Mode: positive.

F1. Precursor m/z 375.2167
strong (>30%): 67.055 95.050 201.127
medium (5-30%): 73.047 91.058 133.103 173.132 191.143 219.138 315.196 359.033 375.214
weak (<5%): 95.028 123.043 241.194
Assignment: Tentatively Forskolin, C=CC1(C)CC(=O)C2(O)C(C)(O1)C(OC(C)=O)C(O)C1C(C)(C)CCC(O)C12C or a related isomer (C22H34O7, [M+H-2H2O]+). Class: Prenol lipids. RT = 9.4 min.
Possible structures (probability): 30% Forskolin, C=CC1(C)CC(=O)C2(O)C(C)(O1)C(OC(C)=O)C(O)C1C(C)(C)CCC(O)C12C as [M+H-2H2O]+; 12% Isoforskolin, C=CC1(C)CC(=O)C2(O)C(C)(O1)C(O)C(OC(C)=O)C1C(C)(C)CCC(O)C12C as [M+H-2H2O]+; 9% C=CC1(C)CC(=O)C2(O)C(C)(O1)C(OC(C)=O)C=C1C(C)(C)CCC(O)C12C as [M+H-H2O]+; 49% other
Peaks: 67.055 C5H7+; 95.050 C6H7O+; 173.132 C13H17+; 191.143 C13H19O+; 201.127 C14H17O+; 219.138 C14H19O2+; 315.196 C20H27O3+ (loss of C2H4O2); 375.214 C22H31O5+ (precursor)

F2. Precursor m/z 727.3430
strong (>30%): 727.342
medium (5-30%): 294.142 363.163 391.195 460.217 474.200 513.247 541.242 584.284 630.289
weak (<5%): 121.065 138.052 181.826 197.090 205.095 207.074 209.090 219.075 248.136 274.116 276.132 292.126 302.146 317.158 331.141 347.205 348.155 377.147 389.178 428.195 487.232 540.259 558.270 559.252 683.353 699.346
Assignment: Tentatively Antibiotic A-54556B, CC=CC=CC=CC(=O)NC(Cc1ccccc1)C(=O)NC1COC(=O)C2CCCN2C(=O)C(C)NC(=O)C(C)N(C)C(=O)C2CCCN2C1=O or a related isomer (C37H48N6O8, [M+Na]+). Class: Peptidomimetics. RT = 9.4 min.
Possible structures for C37H48N6O8 [M+Na]+ (probability): 62% Antibiotic A-54556B, CC=CC=CC=CC(=O)NC(Cc1ccccc1)C(=O)NC1COC(=O)C2CCCN2C(=O)C(C)NC(=O)C(C)N(C)C(=O)C2CCCN2C1=O; 38% other
Peaks: 121.065 C8H9O+; 138.052 C5H9NNaO2+; 197.090 C7H14N2NaO3+; 205.095 C9H14N2NaO2+; 209.090 C8H14N2NaO3+; 219.075 C9H12N2NaO3+; 276.132 C12H19N3NaO3+; 294.142 C12H21N3NaO4+; 302.146 C11H20N5O5+; 363.163 C12H23N6O7+; 428.195 C24H27N3NaO3+; 460.217 C20H31N5NaO6+; 558.270 C29H37N5NaO5+; 584.284 C31H39N5NaO5+; 630.289 C32H41N5NaO7+ (loss of C5H7NO); 683.353 C36H48N6NaO6+ (loss of CO2); 727.342 C37H48N6NaO8+ (precursor)

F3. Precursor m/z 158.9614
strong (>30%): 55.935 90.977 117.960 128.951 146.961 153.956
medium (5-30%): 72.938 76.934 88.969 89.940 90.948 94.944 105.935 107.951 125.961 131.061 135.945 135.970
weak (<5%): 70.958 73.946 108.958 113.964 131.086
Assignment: Reads as inorganic or metal-containing ion. RT = 9.5 min

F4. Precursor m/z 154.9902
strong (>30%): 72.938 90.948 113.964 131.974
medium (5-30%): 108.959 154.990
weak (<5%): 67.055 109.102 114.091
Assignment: Reads as inorganic or metal-containing ion. RT = 9.5 min

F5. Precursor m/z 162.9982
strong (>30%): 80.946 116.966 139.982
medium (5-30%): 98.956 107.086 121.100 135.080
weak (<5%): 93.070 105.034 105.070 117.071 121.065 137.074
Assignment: Reads as inorganic or metal-containing ion. This scan alone may not settle the call. RT = 9.5 min

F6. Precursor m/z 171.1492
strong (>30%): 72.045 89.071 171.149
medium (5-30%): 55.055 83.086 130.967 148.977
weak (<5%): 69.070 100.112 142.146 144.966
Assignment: Likely formula C9H18N2O ([M+H]+, ion C9H19N2O+). RT = 9.5 min.
Possible structures for C9H18N2O [M+H]+ (probability): 15% 3-Cyclohexyl-1,1-dimethylurea, CN(C)C(=O)NC1CCCCC1; 85% other
Peaks: 55.055 C4H7+; 72.045 C3H6NO+ (loss of C6H13N); 83.086 C6H11+ (loss of C3H8N2O); 89.071 C3H9N2O+ (loss of C6H10); 100.112 C6H14N+ (loss of C3H5NO); 171.149 C9H19N2O+ (precursor)

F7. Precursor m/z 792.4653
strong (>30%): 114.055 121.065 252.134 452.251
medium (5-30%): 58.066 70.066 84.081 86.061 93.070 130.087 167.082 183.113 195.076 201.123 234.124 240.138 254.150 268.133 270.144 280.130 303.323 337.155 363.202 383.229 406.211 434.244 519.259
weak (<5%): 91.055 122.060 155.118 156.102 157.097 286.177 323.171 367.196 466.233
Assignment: By mass alone: 167.082 C8H11N2O2+, 130.087 C6H12NO2+, 121.065 C8H9O+, 114.055 C5H8NO2+, 93.070 C7H9+, 84.081 C5H10N+. Often a marker: 84.081 (lysine or pipecolate immonium); isomers are possible. RT = 9.6 min

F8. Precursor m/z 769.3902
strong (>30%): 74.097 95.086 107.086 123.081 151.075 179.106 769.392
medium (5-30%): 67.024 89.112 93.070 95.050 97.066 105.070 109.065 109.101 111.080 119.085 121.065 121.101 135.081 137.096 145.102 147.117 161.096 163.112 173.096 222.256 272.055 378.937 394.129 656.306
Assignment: Tentatively CCCNCc1c2c(O)c3c(O)c(C)c4c(c3c1O)C(=O)C(C)(OC=CC(OC)C(C)C(OC(C)=O)C(C)C(O)C(C)C(O)C(C)C=CC=C(C)C(=O)N2)O4 or a related isomer (C41H56N2O12, [M+H]+). RT = 9.7 min.
Possible structures for C41H56N2O12 [M+H]+ (probability): 29% CCN(CC)C(=O)COc1cc2c(O)c3c(O)c(C)c4c(c13)C(=O)C(C)(OC=CC(OC)C(C)C(O)C(C)C(O)C(C)C(O)C(C)C=CC=C(C)C(=O)N2)O4; 7% CCCNCc1c2c(O)c3c(O)c(C)c4c(c3c1O)C(=O)C(C)(OC=CC(OC)C(C)C(OC(C)=O)C(C)C(O)C(C)C(O)C(C)C=CC=C(C)C(=O)N2)O4; 64% other
Peaks: 74.097 C4H12N+; 93.070 C7H9+; 95.050 C6H7O+; 95.086 C7H11+; 97.066 C6H9O+; 105.070 C8H9+; 107.086 C8H11+; 109.065 C7H9O+; 109.101 C8H13+; 111.080 C7H11O+; 119.085 C9H11+; 121.065 C8H9O+; 121.101 C9H13+; 123.081 C8H11O+; 135.081 C9H11O+; 137.096 C9H13O+; 145.102 C11H13+; 147.117 C11H15+; 151.075 C9H11O2+; 161.096 C11H13O+; 163.112 C11H15O+; 173.096 C12H13O+; 179.106 C11H15O2+; 272.055 C14H10NO5+; 394.129 C22H20NO6+; 656.306 C35H46NO11+; 769.392 C41H57N2O12+ (precursor)

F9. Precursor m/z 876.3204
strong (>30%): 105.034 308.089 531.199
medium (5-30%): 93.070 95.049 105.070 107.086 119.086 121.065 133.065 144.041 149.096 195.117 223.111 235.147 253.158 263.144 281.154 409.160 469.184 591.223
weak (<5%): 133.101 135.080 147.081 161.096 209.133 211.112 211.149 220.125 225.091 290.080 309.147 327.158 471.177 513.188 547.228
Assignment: Tentatively Paclitaxel, CC(=O)OC1C(=O)C2(C)C(O)CC3OCC3(OC(C)=O)C2C(OC(=O)c2ccccc2)C2(O)CC(OC(=O)C(O)C(NC(=O)c3ccccc3)c3ccccc3)C(C)=C1C2(C)C (C47H51NO14, [M+Na]+). Class: Prenol lipids. RT = 9.7 min.
Possible structures for C47H51NO14 [M+Na]+ (probability): 55% Paclitaxel, CC(=O)OC1C(=O)C2(C)C(O)CC3OCC3(OC(C)=O)C2C(OC(=O)c2ccccc2)C2(O)CC(OC(=O)C(O)C(NC(=O)c3ccccc3)c3ccccc3)C(C)=C1C2(C)C; 5% CC(=O)OC1C(=O)C2(C)C(O)CC3OCC3(OC(=O)c3ccccc3)C2C(OC(C)=O)C2(O)CC(OC(=O)C(O)C(NC(=O)c3ccccc3)c3ccccc3)C(C)=C1C2(C)C; 4% CC(=O)OC1C(=O)C2(C)C(O)CC(OC(C)=O)C3(CO3)C2C(OC(=O)c2ccccc2)C2(O)CC(OC(=O)C(O)C(NC(=O)c3ccccc3)c3ccccc3)C(C)=C1C2(C)C; 36% other
Peaks: 93.070 C7H9+; 95.049 C6H7O+; 105.034 C7H5O+; 105.070 C8H9+; 107.086 C8H11+; 119.086 C9H11+; 121.065 C8H9O+; 133.065 C9H9O+; 135.080 C9H11O+; 144.041 C7H7NNaO+; 147.081 C10H11O+; 149.096 C10H13O+; 195.117 C15H15+; 209.133 C16H17+; 211.112 C15H15O+; 211.149 C16H19+; 223.111 C16H15O+; 263.144 C19H19O+; 281.154 C19H21O2+; 308.089 C16H15NNaO4+; 309.147 C18H22NaO3+; 327.158 C18H24NaO4+; 409.160 C31H21O+; 469.184 C24H30NaO8+; 513.188 C29H30NaO7+; 531.199 C29H32NaO8+; 591.223 C33H35O10+

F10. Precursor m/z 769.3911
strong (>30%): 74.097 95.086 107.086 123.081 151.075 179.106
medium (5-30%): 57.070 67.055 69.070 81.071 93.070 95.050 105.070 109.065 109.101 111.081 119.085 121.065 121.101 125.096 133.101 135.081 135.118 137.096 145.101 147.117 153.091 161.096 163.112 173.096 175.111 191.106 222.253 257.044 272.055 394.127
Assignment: Tentatively CCCNCc1c2c(O)c3c(O)c(C)c4c(c3c1O)C(=O)C(C)(OC=CC(OC)C(C)C(OC(C)=O)C(C)C(O)C(C)C(O)C(C)C=CC=C(C)C(=O)N2)O4 or a related isomer (C41H56N2O12, [M+H]+). RT = 9.9 min.
Possible structures for C41H56N2O12 [M+H]+ (probability): 29% CCN(CC)C(=O)COc1cc2c(O)c3c(O)c(C)c4c(c13)C(=O)C(C)(OC=CC(OC)C(C)C(O)C(C)C(O)C(C)C(O)C(C)C=CC=C(C)C(=O)N2)O4; 7% CCCNCc1c2c(O)c3c(O)c(C)c4c(c3c1O)C(=O)C(C)(OC=CC(OC)C(C)C(OC(C)=O)C(C)C(O)C(C)C(O)C(C)C=CC=C(C)C(=O)N2)O4; 64% other
Peaks: 57.070 C4H9+; 67.055 C5H7+; 69.070 C5H9+; 74.097 C4H12N+; 81.071 C6H9+; 93.070 C7H9+; 95.050 C6H7O+; 95.086 C7H11+; 105.070 C8H9+; 107.086 C8H11+; 109.065 C7H9O+; 109.101 C8H13+; 111.081 C7H11O+; 119.085 C9H11+; 121.065 C8H9O+; 121.101 C9H13+; 123.081 C8H11O+; 125.096 C8H13O+; 133.101 C10H13+; 135.081 C9H11O+; 135.118 C10H15+; 137.096 C9H13O+; 145.101 C11H13+; 147.117 C11H15+; 151.075 C9H11O2+; 153.091 C9H13O2+; 161.096 C11H13O+; 163.112 C11H15O+; 173.096 C12H13O+; 175.111 C12H15O+; 179.106 C11H15O2+; 191.106 C12H15O2+; 257.044 C14H9O5+; 272.055 C14H10NO5+; 394.127 C19H22O9+•

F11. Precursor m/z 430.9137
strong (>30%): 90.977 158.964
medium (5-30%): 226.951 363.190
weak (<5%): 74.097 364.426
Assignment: Reads as salt cluster ion (C6H6O12Na7+). RT = 10.1 min

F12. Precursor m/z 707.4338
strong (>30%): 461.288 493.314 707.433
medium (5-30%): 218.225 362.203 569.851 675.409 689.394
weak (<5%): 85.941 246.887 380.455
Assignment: Tentatively CCC1(C2OC(C3OC(O)(CO)C(C)CC3C)CC2C)CCC(C2(C)CCC3(CC(O)C(C)C(C(C)C(OC)C(C)C(=O)OC)O3)O2)O1 or a related isomer (C37H64O11, [M+Na]+). Class: Fatty Acyls. RT = 10.1 min.
Possible structures for C37H64O11 [M+Na]+ (probability): 11% CCC1(C2OC(C3OC(O)(CO)C(C)CC3C)CC2C)CCC(C2(C)CCC3(CC(O)C(C)C(C(C)C(OC)C(C)C(=O)OC)O3)O2)O1; 11% CCC1(C2OC(C3OC(CO)(OC)C(C)CC3C)CC2C)CCC(C2(C)CCC3(CC(O)C(C)C(C(C)C(OC)C(C)C(=O)O)O3)O2)O1; 3% Kijimicin, CCC(O)C1(C)CC(C)C(O)(C2CC(C)C(C3(C)CCC(C4CCC5(O4)OC(C(C)C(OC)C(C)C(=O)O)C(C)C(OC)C5C)O3)O2)O1; 75% other
Peaks: 461.288 C25H42NaO6+; 493.314 C26H46NaO7+; 675.409 C36H60NaO10+ (loss of CH4O); 707.433 C37H64NaO11+ (precursor)

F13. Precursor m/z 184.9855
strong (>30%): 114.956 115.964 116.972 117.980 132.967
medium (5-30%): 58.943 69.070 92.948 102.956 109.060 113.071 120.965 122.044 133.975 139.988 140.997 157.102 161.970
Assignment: Reads as inorganic or metal-containing ion. RT = 10.1 min

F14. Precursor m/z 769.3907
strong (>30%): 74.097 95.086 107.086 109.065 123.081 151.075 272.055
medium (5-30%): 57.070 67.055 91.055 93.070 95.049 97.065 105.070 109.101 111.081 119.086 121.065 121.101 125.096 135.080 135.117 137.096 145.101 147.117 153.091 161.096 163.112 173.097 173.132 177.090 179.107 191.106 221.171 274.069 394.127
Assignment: Tentatively CCCNCc1c2c(O)c3c(O)c(C)c4c(c3c1O)C(=O)C(C)(OC=CC(OC)C(C)C(OC(C)=O)C(C)C(O)C(C)C(O)C(C)C=CC=C(C)C(=O)N2)O4 or a related isomer (C41H56N2O12, [M+H]+). RT = 10.1 min.
Possible structures for C41H56N2O12 [M+H]+ (probability): 29% CCN(CC)C(=O)COc1cc2c(O)c3c(O)c(C)c4c(c13)C(=O)C(C)(OC=CC(OC)C(C)C(O)C(C)C(O)C(C)C(O)C(C)C=CC=C(C)C(=O)N2)O4; 7% CCCNCc1c2c(O)c3c(O)c(C)c4c(c3c1O)C(=O)C(C)(OC=CC(OC)C(C)C(OC(C)=O)C(C)C(O)C(C)C(O)C(C)C=CC=C(C)C(=O)N2)O4; 64% other
Peaks: 57.070 C4H9+; 67.055 C5H7+; 74.097 C4H12N+; 91.055 C7H7+; 93.070 C7H9+; 95.049 C6H7O+; 95.086 C7H11+; 97.065 C6H9O+; 105.070 C8H9+; 107.086 C8H11+; 109.065 C7H9O+; 109.101 C8H13+; 111.081 C7H11O+; 119.086 C9H11+; 121.065 C8H9O+; 121.101 C9H13+; 123.081 C8H11O+; 125.096 C8H13O+; 135.080 C9H11O+; 135.117 C10H15+; 137.096 C9H13O+; 145.101 C11H13+; 147.117 C11H15+; 151.075 C9H11O2+; 153.091 C9H13O2+; 161.096 C11H13O+; 163.112 C11H15O+; 173.097 C12H13O+; 173.132 C13H17+; 177.090 C11H13O2+; 179.107 C11H15O2+; 191.106 C12H15O2+; 394.127 C19H22O9+•

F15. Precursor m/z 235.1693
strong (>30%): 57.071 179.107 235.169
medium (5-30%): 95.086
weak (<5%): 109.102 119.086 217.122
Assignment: Tentatively 3,5-Ditert-butyl-4-hydroxybenzaldehyde, CC(C)(C)c1cc(C=O)cc(C(C)(C)C)c1O or a related isomer (C15H22O2, [M+H]+). RT = 10.1 min.
Possible structures for C15H22O2 [M+H]+ (probability): 29% 3,5-Ditert-butyl-4-hydroxybenzaldehyde, CC(C)(C)c1cc(C=O)cc(C(C)(C)C)c1O; 6% 3,5-Di-tert-butylsalicylaldehyde, CC(C)(C)c1cc(C=O)c(O)c(C(C)(C)C)c1; 65% other
Peaks: 57.071 C4H9+; 95.086 C7H11+; 109.102 C8H13+; 119.086 C9H11+; 179.107 C11H15O2+ (loss of C4H8); 235.169 C15H23O2+ (precursor)

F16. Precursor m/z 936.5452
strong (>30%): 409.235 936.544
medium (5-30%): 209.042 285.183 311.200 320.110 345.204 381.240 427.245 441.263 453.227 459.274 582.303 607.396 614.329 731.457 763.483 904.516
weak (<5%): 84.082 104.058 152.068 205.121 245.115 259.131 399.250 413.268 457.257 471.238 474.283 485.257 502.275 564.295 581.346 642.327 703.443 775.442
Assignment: [M+Na]+ of C51H79NO13, probably Rapamycin, COC1CC2CCC(C)C(O)(O2)C(=O)C(=O)N2CCCCC2C(=O)OC(C(C)CC2CCC(O)C(OC)C2)CC(=O)C(C)C=C(C)C(O)C(OC)C(=O)C(C)CC(C)C=CC=CC=C1C. Class: Peptidomimetics. RT = 10.2 min.
Possible structures for C51H79NO13 [M+Na]+ (probability): 71% Rapamycin, COC1CC2CCC(C)C(O)(O2)C(=O)C(=O)N2CCCCC2C(=O)OC(C(C)CC2CCC(O)C(OC)C2)CC(=O)C(C)C=C(C)C(O)C(OC)C(=O)C(C)CC(C)C=CC=CC=C1C; 4% COC1CC2CCC(C)C(OC)(O2)C(=O)C(=O)N2CCCCC2C(=O)OC(C(C)CC2CCC(O)C(OC)C2)CC(=O)C(C)C=C(C)C(O)C(OC)C(=O)C(C)CCC=CC=CC=C1C; 3% COC1CC2CCC(C)C(O)(O2)C(=O)C(=O)N2CCCCC2C(=O)OC(C(C)CC2CCC(O)C(CO)C2)CC(=O)C(C)=CC(C)C(O)C(OC)C(=O)C(C)CC(C)C=CC=CC=C1C; 22% other
Peaks: 84.082 C5H10N+ tetrahydropyridinium (piperidine type); 152.068 C6H11NNaO2+; 205.121 C11H18NaO2+; 209.042 C8H10NaO5+; 245.115 C13H18NaO3+; 259.131 C14H20NaO3+; 285.183 C17H26NaO2+; 320.110 C14H19NNaO6+; 345.204 C19H30NaO4+; 381.240 C23H34NaO3+; 409.235 C24H34NaO4+; 413.268 C26H37O4+; 427.245 C24H36NaO5+; 453.227 C27H33O6+; 457.257 C25H38NaO6+; 471.238 C27H35O7+; 474.283 C25H41NNaO6+; 502.275 C35H36NO2+; 581.346 C33H50NaO7+; 607.396 C36H56NaO6+; 703.443 C40H63O10+; 775.442 C44H64NaO10+; 936.544 C51H79NNaO13+ (precursor)

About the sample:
Instrument: Q Exactive HF
Preparation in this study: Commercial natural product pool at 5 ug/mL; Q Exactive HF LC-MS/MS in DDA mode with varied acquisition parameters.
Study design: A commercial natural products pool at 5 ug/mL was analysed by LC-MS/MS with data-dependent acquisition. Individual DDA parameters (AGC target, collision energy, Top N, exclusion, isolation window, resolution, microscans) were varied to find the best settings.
Sample metadata: material: commercial natural products pool; dose: 5 ug/mL; method: DDA, Top 15
Title: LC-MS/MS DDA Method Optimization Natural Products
